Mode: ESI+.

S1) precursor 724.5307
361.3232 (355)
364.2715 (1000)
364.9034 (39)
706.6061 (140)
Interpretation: Ion formula probably C41H75NO7P+. Observed at 1222 s.

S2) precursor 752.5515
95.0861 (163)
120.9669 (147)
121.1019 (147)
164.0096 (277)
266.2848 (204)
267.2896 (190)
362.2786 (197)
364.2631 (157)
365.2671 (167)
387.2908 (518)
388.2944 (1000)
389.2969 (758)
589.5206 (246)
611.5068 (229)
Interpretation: Low-mass fragments fit 121.1019 C9H13+, 95.0861 C7H11+. No formula scored well. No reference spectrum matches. Observed at 1224 s.

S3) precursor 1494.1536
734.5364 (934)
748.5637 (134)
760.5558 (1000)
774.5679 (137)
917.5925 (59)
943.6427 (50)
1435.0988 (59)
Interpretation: Ion formula probably C80H164N2NaO16P2+. This ion alone may not settle the call. Much of the strong signal is not assigned to this ion. Observed at 1226 s.

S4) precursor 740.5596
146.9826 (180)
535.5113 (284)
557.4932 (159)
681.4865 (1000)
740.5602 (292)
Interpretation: Tentatively the lipid PC O-32:1 (C40H80NO7P, [M+Na]+). Estimated probability 0.55. Observed at 1217 s.
Peak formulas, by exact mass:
740.5602 precursor
681.4865 C37H71NaO7P+ loss of C3H9N
557.4932 C35H66NaO3+ loss of C5H14NO4P
535.5113 C35H67O3+
146.9826 C2H5NaO4P+

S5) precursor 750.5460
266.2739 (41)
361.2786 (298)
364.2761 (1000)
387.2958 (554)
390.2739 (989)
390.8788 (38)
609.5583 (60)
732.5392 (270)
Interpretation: Ion formula probably C43H77NO7P+. Observed at 1221 s.

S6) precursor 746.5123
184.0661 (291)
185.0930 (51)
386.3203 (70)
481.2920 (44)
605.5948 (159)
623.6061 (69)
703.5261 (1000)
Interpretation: Ion formula probably C41H74NNaO7P+. A better scan would help confirm this. Much of the strong signal is not assigned to this ion. Observed at 1222 s.

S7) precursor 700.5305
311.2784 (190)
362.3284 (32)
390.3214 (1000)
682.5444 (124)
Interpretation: Ion formula probably C39H75NO7P+. Observed at 1223 s.

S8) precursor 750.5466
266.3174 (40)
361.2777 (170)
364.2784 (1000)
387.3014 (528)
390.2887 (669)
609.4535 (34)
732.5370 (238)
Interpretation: Ion formula probably C43H77NO7P+. Estimated probability 0.79. Observed at 1230 s.
Peak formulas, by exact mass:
732.5370 C43H75NO6P+ loss of H2O
361.2777 C26H35N+•

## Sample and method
Source: Homo sapiens
Mass spectrometer: LTQ Orbitrap Velos
Study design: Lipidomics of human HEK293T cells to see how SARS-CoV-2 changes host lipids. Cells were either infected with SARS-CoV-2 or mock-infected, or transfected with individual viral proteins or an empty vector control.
Treatment: viral protein orf9b plasmid
Material: cells
Strain: HEK293T
Time: 48 h
Study: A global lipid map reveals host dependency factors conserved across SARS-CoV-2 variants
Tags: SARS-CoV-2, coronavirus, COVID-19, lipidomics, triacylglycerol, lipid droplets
